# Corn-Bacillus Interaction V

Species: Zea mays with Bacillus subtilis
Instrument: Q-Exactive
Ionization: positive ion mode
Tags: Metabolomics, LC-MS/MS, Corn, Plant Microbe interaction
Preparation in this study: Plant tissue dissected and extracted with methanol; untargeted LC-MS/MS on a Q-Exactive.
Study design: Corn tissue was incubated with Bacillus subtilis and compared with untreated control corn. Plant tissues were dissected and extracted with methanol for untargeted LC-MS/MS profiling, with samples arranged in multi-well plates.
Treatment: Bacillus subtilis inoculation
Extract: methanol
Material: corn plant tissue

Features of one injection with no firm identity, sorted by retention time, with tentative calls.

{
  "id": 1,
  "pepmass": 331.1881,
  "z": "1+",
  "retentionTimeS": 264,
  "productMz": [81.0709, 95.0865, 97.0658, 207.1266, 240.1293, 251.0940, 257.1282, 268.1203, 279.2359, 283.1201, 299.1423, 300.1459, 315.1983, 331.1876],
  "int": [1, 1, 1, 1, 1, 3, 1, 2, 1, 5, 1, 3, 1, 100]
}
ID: Neutral losses: CH5N to 300.1459. Fragments with one fitting formula: 81.0709 C6H9+. No confident formula. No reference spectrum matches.

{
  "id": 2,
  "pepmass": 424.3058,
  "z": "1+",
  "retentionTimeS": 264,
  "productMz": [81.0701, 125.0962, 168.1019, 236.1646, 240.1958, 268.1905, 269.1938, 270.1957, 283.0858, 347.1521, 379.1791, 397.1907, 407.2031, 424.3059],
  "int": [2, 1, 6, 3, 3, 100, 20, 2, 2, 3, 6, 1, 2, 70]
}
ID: Tentative formulas, best first: C24H42NO5+ 0.37. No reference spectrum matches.

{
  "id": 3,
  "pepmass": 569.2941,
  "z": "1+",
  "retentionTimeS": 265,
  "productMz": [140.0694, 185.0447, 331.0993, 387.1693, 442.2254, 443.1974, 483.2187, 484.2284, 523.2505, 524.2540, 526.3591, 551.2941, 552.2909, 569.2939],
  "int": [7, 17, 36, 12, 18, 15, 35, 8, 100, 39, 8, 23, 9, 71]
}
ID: Ion C27H46NaO11+, likely [M+Na]+ of C27H46O11; structure open. A better scan would help confirm this. (p = 0.83).
Peaks:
  185.0447 C8H9O5+
  331.0993 C12H20NaO9+
  483.2187 C22H36NaO10+ (loss of C5H10O)
  523.2505 C25H40NaO10+ (loss of C2H6O)
  569.2939 C27H46NaO11+ (precursor)

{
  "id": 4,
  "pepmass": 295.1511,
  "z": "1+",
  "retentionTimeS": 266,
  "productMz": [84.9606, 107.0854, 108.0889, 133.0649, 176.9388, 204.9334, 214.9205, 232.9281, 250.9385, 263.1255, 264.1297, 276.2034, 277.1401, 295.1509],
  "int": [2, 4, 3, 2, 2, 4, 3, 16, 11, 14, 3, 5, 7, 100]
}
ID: Ion C14H24NaO5+, likely [M+Na]+ of C14H24O5; structure open.

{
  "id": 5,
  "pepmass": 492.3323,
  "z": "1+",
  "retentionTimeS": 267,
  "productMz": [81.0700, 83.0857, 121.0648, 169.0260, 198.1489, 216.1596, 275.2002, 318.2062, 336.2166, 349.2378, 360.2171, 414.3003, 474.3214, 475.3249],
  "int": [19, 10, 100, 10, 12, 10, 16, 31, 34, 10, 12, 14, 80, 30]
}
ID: Best ion formula, uncertain: C28H46NO6+. A better scan would help confirm this. (p = 0.75).
Peaks:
  81.0700 C6H9+
  83.0857 C6H11+
  121.0648 C8H9O+
  198.1489 C11H20NO2+
  216.1596 C11H22NO3+
  275.2002 C18H27O2+
  318.2062 C19H28NO3+ (loss of C9H18O3)
  336.2166 C19H30NO4+ (loss of C9H16O2)
  349.2378 C21H33O4+ (loss of C7H13NO2)
  360.2171 C21H30NO4+ (loss of C7H16O2)
  414.3003 C26H40NO3+ (loss of C2H6O3)
  474.3214 C28H44NO5+ (loss of H2O)

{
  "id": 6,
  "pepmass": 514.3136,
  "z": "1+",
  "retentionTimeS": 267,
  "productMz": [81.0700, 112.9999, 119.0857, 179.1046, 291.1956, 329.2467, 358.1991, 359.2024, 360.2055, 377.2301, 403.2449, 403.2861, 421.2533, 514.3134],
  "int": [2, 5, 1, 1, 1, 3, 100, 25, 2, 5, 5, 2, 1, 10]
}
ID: Best ion formula, uncertain: C28H45NNaO6+. This ion alone may not settle the call. (p = 0.63).
Peaks:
  358.1991 C19H29NNaO4+ (loss of C9H16O2)
  403.2449 C22H36NaO5+ (loss of C6H9NO)
  514.3134 C28H45NNaO6+ (precursor)

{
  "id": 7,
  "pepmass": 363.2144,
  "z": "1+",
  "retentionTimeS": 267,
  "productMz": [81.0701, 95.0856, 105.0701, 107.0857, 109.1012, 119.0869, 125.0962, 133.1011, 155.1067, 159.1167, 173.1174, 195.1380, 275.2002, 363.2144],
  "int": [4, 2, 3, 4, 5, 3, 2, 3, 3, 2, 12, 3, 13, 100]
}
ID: Best ion formula, uncertain: C19H32NaO5+. A better scan would help confirm this. (p = 0.66).
Peaks:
  81.0701 C6H9+
  95.0856 C7H11+
  105.0701 C8H9+
  107.0857 C8H11+
  109.1012 C8H13+
  125.0962 C8H13O+
  155.1067 C9H15O2+
  159.1167 C12H15+
  173.1174 C9H17O3+ (loss of C10H15NaO2)
  195.1380 C12H19O2+ (loss of C7H13NaO3)
  275.2002 C18H27O2+ (loss of CH5NaO3)
  363.2144 C19H32NaO5+ (precursor)

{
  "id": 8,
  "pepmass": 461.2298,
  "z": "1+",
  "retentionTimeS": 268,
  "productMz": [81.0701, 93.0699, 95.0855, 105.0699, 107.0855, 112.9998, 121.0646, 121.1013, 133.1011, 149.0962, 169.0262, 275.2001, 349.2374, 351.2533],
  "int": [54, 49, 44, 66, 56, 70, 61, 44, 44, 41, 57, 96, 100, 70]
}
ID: Tentative formulas, best first: C22H38O8P+ 0.58. Top candidate: [M+H]+ of C22H37O8P. Assuming C22H38O8P+: fragments: 351.2533 C21H35O4+, 349.2374 C21H33O4+, 275.2001 C18H27O2+, 169.0262 C4H10O5P+, 149.0962 C10H13O+, 121.0646 C8H9O+, 112.9998 CH6O4P+, 107.0855 C8H11+, 105.0699 C8H9+, 95.0855 C7H11+, 93.0699 C7H9+, 81.0701 C6H9+. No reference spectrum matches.

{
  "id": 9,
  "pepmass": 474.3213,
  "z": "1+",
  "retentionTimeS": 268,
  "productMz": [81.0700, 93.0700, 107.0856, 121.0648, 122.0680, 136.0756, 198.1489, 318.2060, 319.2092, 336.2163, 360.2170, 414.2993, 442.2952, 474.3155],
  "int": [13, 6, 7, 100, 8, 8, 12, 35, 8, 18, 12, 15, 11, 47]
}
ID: Best ion formula, uncertain: C28H44NO5+. (p = 0.81).
Peaks:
  81.0700 C6H9+
  93.0700 C7H9+
  107.0856 C8H11+
  121.0648 C8H9O+
  136.0756 C8H10NO+
  198.1489 C11H20NO2+
  318.2060 C19H28NO3+ (loss of C9H16O2)
  336.2163 C19H30NO4+ (loss of C9H14O)
  360.2170 C21H30NO4+ (loss of C7H14O)
  414.2993 C26H40NO3+ (loss of C2H4O2)
  442.2952 C27H40NO4+ (loss of CH4O)

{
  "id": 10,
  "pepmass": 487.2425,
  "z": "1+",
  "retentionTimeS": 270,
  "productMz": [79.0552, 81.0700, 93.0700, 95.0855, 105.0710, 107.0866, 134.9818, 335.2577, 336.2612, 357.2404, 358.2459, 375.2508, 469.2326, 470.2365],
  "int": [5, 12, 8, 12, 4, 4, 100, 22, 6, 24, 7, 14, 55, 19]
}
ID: Best ion formula, uncertain: C22H41NaO8P+. (p = 0.59).
Peaks:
  79.0552 C6H7+
  81.0700 C6H9+
  93.0700 C7H9+
  95.0855 C7H11+
  134.9818 CH5NaO4P+
  375.2508 C21H36NaO4+ (loss of CH5O4P)
  469.2326 C22H39NaO7P+ (loss of H2O)

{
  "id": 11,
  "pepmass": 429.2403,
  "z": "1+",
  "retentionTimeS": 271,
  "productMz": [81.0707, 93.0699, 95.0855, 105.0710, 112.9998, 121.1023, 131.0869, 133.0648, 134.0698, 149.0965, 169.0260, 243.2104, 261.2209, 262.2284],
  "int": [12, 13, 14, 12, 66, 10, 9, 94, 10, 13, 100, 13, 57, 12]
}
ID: Best ion formula, uncertain: C27H34NaO3+. This ion alone may not settle the call. (p = 0.68).
Peaks:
  81.0707 C6H9+
  93.0699 C7H9+
  95.0855 C7H11+
  133.0648 C9H9O+
  149.0965 C10H13O+
  169.0260 C9H6NaO2+
  243.2104 C18H27+ (loss of C9H7NaO3)
  261.2209 C18H29O+ (loss of C9H5NaO2)
  262.2284 C18H30O+•

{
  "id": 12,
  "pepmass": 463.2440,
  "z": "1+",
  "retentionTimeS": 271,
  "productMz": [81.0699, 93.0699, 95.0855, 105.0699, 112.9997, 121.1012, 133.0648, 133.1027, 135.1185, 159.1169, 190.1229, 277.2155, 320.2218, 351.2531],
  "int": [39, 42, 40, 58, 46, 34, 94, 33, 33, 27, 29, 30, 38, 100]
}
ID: Fragments with one fitting formula: 159.1169 C12H15+, 105.0699 C8H9+, 95.0855 C7H11+, 93.0699 C7H9+, 81.0699 C6H9+. No confident formula. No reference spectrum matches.

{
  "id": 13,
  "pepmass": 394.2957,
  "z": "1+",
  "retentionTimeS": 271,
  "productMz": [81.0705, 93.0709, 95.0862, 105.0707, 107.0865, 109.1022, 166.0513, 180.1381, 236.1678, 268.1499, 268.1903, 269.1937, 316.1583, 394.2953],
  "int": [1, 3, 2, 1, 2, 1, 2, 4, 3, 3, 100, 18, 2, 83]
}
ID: Best ion formula, uncertain: C23H40NO4+. A better scan would help confirm this. (p = 0.79).
Peaks:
  180.1381 C11H18NO+
  268.1903 C15H26NO3+ (loss of C8H14O)
  394.2953 C23H40NO4+ (precursor)

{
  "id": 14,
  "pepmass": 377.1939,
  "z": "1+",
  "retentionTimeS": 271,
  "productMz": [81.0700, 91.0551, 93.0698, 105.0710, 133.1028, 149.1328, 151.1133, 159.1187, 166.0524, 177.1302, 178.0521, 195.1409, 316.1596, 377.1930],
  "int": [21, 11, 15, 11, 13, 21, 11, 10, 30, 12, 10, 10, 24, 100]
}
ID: Best ion formula, uncertain: C19H30NaO6+. A better scan would help confirm this.

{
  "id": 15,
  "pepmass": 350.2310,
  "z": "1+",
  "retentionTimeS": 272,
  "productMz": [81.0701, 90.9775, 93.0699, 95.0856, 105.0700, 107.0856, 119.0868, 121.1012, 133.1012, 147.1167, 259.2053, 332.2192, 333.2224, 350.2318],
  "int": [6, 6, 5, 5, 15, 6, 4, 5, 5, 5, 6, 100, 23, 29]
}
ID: Neutral losses: H2O to 332.2192. Fragments with one fitting formula: 147.1167 C11H15+, 107.0856 C8H11+, 105.0700 C8H9+, 95.0856 C7H11+, 81.0701 C6H9+. No confident formula. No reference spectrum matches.

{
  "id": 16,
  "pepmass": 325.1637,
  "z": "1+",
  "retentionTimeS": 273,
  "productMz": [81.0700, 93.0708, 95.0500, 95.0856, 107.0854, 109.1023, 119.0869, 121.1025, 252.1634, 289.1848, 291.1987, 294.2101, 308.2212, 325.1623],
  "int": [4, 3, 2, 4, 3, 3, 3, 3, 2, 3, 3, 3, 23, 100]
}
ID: Fragments with one fitting formula: 107.0854 C8H11+, 95.0856 C7H11+, 95.0500 C6H7O+, 93.0708 C7H9+, 81.0700 C6H9+. No confident formula. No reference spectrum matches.

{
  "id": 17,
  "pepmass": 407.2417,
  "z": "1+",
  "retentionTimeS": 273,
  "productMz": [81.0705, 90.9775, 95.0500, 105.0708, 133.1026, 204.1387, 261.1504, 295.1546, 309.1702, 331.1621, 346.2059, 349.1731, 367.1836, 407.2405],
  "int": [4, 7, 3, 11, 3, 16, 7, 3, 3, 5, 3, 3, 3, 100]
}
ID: Best ion formula, uncertain: C23H35O6+.

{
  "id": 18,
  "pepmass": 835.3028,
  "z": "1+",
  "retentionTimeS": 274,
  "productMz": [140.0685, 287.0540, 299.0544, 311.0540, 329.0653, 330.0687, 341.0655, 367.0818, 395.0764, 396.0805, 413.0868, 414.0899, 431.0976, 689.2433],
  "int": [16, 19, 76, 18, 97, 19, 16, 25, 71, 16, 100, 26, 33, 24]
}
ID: Neutral losses: C6H10O4 to 689.2433. No confident formula. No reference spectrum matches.

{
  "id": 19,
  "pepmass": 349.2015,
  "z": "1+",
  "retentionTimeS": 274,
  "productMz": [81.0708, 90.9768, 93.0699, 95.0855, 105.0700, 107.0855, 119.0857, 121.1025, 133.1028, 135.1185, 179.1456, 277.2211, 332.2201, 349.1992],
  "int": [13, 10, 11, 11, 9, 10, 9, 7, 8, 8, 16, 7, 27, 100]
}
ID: Best ion formula, uncertain: C20H29O5+. This ion alone may not settle the call.

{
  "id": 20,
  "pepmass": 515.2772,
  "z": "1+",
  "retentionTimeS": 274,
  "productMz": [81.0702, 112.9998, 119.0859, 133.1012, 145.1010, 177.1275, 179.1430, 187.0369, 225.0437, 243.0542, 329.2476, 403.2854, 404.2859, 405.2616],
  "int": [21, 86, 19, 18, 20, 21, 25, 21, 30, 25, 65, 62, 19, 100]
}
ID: Fragments with one fitting formula: 145.1010 C11H13+, 119.0859 C9H11+, 81.0702 C6H9+. No confident formula. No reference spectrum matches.

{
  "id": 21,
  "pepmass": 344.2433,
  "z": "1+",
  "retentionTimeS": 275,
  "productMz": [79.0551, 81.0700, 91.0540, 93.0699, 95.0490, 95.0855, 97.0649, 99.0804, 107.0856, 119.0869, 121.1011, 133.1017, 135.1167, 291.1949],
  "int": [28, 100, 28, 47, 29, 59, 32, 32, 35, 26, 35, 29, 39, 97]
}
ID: Tentatively the lipid FA 18:3;O3 (C18H30O5, [M+NH4]+). (p = 0.55).
Peaks:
  79.0551 C6H7+
  81.0700 C6H9+
  91.0540 C7H7+
  93.0699 C7H9+
  95.0490 C6H7O+
  95.0855 C7H11+
  97.0649 C6H9O+
  99.0804 C6H11O+
  107.0856 C8H11+
  135.1167 C10H15+
  291.1949 C18H27O3+ (loss of 2 H2O + NH3)

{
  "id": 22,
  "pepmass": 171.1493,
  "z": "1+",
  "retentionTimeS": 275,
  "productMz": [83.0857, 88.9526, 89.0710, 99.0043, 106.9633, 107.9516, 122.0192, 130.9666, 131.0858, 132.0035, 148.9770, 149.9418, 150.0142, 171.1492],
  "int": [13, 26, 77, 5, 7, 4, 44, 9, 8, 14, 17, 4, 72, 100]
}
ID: Best ion formula, uncertain: C9H19N2O+. The call may need more than this one scan.

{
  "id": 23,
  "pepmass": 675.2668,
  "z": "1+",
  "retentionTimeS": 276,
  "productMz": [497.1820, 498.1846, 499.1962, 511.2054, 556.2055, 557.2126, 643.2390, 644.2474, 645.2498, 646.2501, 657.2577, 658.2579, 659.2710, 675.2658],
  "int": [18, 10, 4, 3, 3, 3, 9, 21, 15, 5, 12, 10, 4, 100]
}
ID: Neutral losses: H2O to 657.2577, CH4O to 643.2390. Tentative formulas, best first: C38H40N2NaO8+ 0.29. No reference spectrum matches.

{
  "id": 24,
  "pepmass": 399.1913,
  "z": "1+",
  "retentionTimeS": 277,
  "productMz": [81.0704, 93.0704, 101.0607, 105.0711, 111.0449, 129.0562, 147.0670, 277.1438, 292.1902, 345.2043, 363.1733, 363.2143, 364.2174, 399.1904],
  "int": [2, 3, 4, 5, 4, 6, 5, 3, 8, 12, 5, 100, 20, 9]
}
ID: Ion C19H33ClNaO5+, likely [M+Na]+ of C19H33ClO5; structure open. (p = 0.81).
Peaks:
  101.0607 C5H9O2+
  111.0449 C6H7O2+
  363.2143 C19H32NaO5+ (loss of HCl)
  399.1904 C19H33ClNaO5+ (precursor)
Structure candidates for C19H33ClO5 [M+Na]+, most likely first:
  0.07 O=C(O)CCCCCCC1C(O)CC(O)C1C(O)=CCCCCCCl
  0.04 O=C(O)CCCCCCC1C(O)CC(O)C1C=CC(O)CCCCCl
  0.89 none of these

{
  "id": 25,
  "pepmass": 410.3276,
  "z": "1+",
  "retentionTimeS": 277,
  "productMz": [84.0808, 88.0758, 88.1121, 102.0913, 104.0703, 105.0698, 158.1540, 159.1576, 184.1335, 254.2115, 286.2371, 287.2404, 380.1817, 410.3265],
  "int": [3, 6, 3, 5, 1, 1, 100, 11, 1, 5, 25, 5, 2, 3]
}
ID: Best ion formula, uncertain: C24H44NO4+. A better scan would help confirm this. (p = 0.70).
Peaks:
  88.0758 C4H10NO+
  102.0913 C5H12NO+
  158.1540 C9H20NO+
  254.2115 C15H28NO2+ (loss of C9H16O2)
  286.2371 C16H32NO3+ (loss of C8H12O)
  410.3265 C24H44NO4+ (precursor)

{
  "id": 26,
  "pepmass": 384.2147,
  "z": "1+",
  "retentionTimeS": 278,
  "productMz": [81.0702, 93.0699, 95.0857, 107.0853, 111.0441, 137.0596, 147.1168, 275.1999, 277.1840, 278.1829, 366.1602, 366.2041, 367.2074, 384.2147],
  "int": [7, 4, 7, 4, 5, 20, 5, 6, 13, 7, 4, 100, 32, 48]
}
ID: Ion C21H31NNaO4+, likely [M+Na]+ of C21H31NO4; structure open. A better scan would help confirm this. (p = 0.73).
Peaks:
  81.0702 C6H9+
  93.0699 C7H9+
  95.0857 C7H11+
  107.0853 C8H11+
  111.0441 C6H7O2+
  137.0596 C8H9O2+
  147.1168 C11H15+
  275.1999 C18H27O2+ (loss of C3H4NNaO2)
  277.1840 C20H23N+•
  366.2041 C21H29NNaO3+ (loss of H2O)
  384.2147 C21H31NNaO4+ (precursor)

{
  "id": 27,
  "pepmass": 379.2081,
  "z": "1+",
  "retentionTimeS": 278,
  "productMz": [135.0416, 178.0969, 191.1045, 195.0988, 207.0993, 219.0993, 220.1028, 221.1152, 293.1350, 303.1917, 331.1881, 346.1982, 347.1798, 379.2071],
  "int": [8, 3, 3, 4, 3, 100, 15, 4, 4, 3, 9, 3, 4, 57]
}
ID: No confident formula. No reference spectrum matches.

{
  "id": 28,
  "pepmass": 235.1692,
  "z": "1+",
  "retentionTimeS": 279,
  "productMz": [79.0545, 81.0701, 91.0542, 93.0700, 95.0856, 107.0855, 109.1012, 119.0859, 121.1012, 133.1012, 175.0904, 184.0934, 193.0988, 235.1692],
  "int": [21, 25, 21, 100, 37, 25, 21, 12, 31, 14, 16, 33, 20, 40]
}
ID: Ion C15H23O2+, likely [M+H]+ of C15H22O2; structure open. (p = 0.86).
Peaks:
  79.0545 C6H7+ (loss of C9H16O2)
  81.0701 C6H9+ (loss of C9H14O2)
  91.0542 C7H7+ (loss of C8H16O2)
  93.0700 C7H9+ (loss of C8H14O2)
  95.0856 C7H11+ (loss of C8H12O2)
  107.0855 C8H11+ (loss of C7H12O2)
  109.1012 C8H13+ (loss of C7H10O2)
  119.0859 C9H11+ (loss of C6H12O2)
  235.1692 C15H23O2+ (precursor)

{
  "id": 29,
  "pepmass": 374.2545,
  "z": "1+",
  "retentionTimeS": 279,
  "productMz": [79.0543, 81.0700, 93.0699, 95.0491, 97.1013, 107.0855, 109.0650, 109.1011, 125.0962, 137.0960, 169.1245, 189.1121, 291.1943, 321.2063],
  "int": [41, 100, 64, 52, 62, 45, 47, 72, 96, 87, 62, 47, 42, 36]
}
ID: Best ion formula, uncertain: C19H36NO6+. (p = 0.51).
Peaks:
  79.0543 C6H7+
  81.0700 C6H9+
  93.0699 C7H9+
  95.0491 C6H7O+
  97.1013 C7H13+
  107.0855 C8H11+
  109.0650 C7H9O+
  109.1011 C8H13+
  125.0962 C8H13O+
  137.0960 C9H13O+
  189.1121 C9H17O4+ (loss of C10H19NO2)
  291.1943 C18H27O3+ (loss of CH9NO3)
  321.2063 C19H29O4+ (loss of 2 H2O + NH3)
Structure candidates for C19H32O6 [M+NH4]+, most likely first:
  0.20 CCC=CCC1C=CC(C(CCCCCCCC(=O)OC)OO)OO1
  0.04 CCC=CCC(OO)C1CC(C=CCCCCCCC(=O)OC)OO1
  0.03 methyl 9-hydroperoxy-10,12-epidioxy-13,15-octadecadienoate, CCC=CC=CC1CC(C(CCCCCCCC(=O)OC)OO)OO1
  0.73 none of these
